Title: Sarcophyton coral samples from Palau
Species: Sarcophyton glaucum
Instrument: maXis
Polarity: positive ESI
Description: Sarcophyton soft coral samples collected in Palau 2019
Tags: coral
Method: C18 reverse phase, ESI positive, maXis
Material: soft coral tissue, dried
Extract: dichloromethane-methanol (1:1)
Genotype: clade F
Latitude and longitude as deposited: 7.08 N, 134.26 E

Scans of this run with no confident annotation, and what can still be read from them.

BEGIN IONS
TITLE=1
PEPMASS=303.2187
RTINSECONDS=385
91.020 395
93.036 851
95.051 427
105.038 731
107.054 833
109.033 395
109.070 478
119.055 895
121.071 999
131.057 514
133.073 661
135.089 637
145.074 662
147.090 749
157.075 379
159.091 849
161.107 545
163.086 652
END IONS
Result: By mass alone: 161.107 C10H13N2+.

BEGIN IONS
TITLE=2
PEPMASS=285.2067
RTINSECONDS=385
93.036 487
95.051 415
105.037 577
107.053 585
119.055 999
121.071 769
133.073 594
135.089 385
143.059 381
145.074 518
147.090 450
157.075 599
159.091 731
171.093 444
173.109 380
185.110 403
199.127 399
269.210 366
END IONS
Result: By mass alone: 159.091 C10H11N2+. Commonly read as 159.091 (tryptophan immonium), though other structures fit.

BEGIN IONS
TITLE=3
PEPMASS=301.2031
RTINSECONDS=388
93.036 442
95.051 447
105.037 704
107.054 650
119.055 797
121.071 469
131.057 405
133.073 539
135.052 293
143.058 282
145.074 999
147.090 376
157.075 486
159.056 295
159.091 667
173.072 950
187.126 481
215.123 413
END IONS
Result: By mass alone: 159.091 C10H11N2+, 157.075 C10H9N2+. Commonly read as 159.091 (tryptophan immonium), though other structures fit.

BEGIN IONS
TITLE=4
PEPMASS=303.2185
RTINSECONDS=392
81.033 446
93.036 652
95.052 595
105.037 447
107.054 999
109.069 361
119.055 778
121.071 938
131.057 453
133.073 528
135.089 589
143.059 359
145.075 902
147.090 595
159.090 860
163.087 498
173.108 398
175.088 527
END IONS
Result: By mass alone: 173.108 C11H13N2+.

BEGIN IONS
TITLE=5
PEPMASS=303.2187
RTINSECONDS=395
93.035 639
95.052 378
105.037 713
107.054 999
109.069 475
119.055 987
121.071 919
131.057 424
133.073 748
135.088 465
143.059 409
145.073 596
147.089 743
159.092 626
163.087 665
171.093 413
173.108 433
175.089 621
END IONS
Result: By mass alone: 173.108 C11H13N2+, 159.092 C10H11N2+. Commonly read as 159.092 (tryptophan immonium), though other structures fit.

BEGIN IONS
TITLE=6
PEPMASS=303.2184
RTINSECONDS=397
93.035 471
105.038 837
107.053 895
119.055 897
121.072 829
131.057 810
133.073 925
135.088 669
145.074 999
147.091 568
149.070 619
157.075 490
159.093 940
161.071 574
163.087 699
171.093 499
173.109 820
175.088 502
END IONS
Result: Unassigned.

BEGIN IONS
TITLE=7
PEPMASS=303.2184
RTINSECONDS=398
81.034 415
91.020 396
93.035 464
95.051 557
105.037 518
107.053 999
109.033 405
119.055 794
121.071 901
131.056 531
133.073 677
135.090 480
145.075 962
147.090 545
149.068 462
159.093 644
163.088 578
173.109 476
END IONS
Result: By mass alone: 81.034 C5H5O+.

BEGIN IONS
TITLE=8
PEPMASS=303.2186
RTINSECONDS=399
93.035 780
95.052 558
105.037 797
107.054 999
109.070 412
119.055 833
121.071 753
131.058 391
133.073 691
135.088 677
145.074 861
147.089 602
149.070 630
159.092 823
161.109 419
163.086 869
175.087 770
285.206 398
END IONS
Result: By mass alone: 159.092 C10H11N2+. Commonly read as 159.092 (tryptophan immonium), though other structures fit.

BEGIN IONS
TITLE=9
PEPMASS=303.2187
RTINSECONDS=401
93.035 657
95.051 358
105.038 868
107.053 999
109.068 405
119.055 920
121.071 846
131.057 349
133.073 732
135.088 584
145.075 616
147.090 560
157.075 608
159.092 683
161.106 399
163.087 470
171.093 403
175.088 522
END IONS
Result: By mass alone: 159.092 C10H11N2+. Commonly read as 159.092 (tryptophan immonium), though other structures fit.

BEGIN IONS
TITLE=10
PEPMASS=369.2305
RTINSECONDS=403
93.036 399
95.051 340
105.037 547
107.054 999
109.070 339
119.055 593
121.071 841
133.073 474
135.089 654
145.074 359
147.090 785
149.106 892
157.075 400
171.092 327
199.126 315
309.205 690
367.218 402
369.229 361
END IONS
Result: By mass alone: 171.092 C11H11N2+.

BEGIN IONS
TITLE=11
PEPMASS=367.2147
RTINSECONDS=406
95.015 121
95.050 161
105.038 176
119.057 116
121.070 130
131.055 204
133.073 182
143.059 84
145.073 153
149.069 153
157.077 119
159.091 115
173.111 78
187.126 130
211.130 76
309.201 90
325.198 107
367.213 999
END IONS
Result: By mass alone: 159.091 C10H11N2+, 157.077 C10H9N2+. Commonly read as 159.091 (tryptophan immonium), though other structures fit.

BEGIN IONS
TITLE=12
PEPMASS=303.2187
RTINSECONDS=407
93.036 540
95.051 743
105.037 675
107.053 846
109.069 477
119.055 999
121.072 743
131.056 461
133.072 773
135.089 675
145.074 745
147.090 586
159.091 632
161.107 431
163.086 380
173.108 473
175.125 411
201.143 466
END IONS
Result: By mass alone: 161.107 C10H13N2+, 159.091 C10H11N2+. Commonly read as 159.091 (tryptophan immonium), though other structures fit.

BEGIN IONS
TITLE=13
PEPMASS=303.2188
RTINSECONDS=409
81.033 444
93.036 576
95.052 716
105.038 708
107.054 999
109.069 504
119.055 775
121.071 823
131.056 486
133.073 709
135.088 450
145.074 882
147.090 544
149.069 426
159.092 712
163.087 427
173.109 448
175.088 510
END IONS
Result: By mass alone: 159.092 C10H11N2+, 81.033 C5H5O+. Commonly read as 159.092 (tryptophan immonium), though other structures fit.

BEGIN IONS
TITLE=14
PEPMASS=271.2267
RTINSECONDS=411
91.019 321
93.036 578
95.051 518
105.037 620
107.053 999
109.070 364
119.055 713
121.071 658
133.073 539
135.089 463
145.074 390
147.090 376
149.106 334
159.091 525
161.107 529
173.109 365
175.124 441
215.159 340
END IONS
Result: Unknown.

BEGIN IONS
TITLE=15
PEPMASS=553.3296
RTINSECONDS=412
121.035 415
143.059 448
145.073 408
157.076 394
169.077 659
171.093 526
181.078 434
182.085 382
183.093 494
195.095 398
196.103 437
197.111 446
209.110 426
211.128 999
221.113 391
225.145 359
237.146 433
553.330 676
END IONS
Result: By mass alone: 157.076 C10H9N2+.

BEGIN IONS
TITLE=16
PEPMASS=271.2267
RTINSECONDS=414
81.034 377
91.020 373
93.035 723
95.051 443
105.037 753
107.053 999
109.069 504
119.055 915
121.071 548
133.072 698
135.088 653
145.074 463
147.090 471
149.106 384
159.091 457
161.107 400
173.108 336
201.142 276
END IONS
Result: Not annotated.

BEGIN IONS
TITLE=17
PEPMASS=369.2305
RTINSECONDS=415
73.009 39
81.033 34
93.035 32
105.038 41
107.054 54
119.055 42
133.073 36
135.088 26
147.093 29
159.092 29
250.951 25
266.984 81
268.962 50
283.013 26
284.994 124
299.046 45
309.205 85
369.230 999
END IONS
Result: By mass alone: 159.092 C10H11N2+, 81.033 C5H5O+. Commonly read as 159.092 (tryptophan immonium), though other structures fit.

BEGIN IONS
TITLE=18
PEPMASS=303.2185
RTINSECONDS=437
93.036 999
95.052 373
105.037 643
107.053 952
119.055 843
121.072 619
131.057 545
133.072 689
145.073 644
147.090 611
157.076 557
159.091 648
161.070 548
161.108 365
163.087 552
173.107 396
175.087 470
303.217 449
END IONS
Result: By mass alone: 173.107 C11H13N2+, 159.091 C10H11N2+, 157.076 C10H9N2+. Commonly read as 159.091 (tryptophan immonium), though other structures fit.

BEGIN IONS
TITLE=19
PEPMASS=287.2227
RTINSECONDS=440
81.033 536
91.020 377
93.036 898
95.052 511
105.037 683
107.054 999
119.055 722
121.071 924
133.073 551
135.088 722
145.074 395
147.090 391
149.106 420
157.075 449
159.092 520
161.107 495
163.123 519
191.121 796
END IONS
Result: By mass alone: 163.123 C10H15N2+, 159.092 C10H11N2+, 81.033 C5H5O+. Commonly read as 159.092 (tryptophan immonium), though other structures fit.

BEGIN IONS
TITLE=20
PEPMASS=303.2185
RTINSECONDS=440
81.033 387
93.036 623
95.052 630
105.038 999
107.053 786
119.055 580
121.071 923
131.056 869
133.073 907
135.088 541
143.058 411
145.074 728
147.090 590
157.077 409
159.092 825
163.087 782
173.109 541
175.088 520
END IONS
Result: By mass alone: 159.092 C10H11N2+, 157.077 C10H9N2+, 81.033 C5H5O+. Commonly read as 159.092 (tryptophan immonium), though other structures fit.

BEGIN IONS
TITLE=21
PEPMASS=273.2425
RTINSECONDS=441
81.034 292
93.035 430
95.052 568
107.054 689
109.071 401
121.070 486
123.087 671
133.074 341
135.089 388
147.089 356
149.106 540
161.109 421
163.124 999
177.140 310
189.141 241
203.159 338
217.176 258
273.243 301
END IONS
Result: Not annotated.

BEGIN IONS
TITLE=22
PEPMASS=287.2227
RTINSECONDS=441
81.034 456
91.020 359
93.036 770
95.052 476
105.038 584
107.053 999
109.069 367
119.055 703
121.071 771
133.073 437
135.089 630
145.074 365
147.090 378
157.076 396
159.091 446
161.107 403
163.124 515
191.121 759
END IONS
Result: By mass alone: 163.124 C10H15N2+, 161.107 C10H13N2+, 159.091 C10H11N2+, 157.076 C10H9N2+, 81.034 C5H5O+. Commonly read as 159.091 (tryptophan immonium), though other structures fit.

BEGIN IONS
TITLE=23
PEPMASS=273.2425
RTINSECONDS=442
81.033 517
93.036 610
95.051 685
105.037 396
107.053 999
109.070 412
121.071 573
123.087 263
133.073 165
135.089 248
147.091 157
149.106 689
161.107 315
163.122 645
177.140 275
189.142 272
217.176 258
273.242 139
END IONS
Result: Unknown.

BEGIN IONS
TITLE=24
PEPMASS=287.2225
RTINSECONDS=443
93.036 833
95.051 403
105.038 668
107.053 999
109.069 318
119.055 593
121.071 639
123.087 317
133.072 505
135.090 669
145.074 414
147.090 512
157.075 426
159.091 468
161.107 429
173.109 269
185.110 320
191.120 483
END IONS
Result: By mass alone: 161.107 C10H13N2+, 159.091 C10H11N2+. Commonly read as 159.091 (tryptophan immonium), though other structures fit.

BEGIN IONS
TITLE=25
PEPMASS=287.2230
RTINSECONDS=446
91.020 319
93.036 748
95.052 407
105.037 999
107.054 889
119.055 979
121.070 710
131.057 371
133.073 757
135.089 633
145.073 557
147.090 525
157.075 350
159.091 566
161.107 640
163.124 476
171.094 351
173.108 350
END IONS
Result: By mass alone: 161.107 C10H13N2+.
